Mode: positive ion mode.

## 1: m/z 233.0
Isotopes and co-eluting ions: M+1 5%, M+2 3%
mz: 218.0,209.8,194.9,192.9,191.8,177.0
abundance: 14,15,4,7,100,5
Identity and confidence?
Likely inorganic or metal-containing ion. Confidence 0.80. RT 15.6 min. Energy setting: 35.

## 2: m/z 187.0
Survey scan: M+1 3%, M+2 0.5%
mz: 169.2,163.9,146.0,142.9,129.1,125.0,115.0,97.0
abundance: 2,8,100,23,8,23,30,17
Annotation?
Likely inorganic or metal-containing ion. A better scan would help confirm this. Confidence 0.78. RT 15.7 min. Energy setting: 35.

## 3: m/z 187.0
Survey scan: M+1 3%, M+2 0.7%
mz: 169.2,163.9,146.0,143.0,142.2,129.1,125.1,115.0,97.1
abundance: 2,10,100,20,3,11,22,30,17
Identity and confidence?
Likely inorganic or metal-containing ion. A better scan would help confirm this. Confidence 0.78. RT 15.7 min. Energy setting: 35.

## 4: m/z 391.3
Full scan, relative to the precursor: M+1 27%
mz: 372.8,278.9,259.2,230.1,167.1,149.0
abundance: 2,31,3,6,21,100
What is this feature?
Tentative composition C24H39O4+. RT 15.7 min. Energy setting: 35.

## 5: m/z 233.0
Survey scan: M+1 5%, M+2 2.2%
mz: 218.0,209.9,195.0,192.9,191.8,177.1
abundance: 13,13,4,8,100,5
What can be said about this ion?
Likely inorganic or metal-containing ion. A better scan would help confirm this. Confidence 0.78. RT 15.7 min. Energy setting: 35.

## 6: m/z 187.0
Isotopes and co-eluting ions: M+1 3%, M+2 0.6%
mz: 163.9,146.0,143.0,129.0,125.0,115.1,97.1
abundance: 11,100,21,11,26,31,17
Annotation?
Likely inorganic or metal-containing ion. A better scan would help confirm this. Confidence 0.78. RT 15.6 min. Energy setting: 35.

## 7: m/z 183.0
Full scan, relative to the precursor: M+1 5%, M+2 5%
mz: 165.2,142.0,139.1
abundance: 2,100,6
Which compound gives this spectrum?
Likely inorganic or metal-containing ion. A better scan would help confirm this. Confidence 0.78. RT 15.7 min. Energy setting: 35.

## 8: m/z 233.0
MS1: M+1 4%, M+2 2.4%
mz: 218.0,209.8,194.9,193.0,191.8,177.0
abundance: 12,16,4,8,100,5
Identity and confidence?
Likely inorganic or metal-containing ion. A better scan would help confirm this. Confidence 0.78. RT 15.7 min. Energy setting: 35.

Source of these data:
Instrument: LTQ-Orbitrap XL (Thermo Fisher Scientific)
Sample metadata: blank injection
Data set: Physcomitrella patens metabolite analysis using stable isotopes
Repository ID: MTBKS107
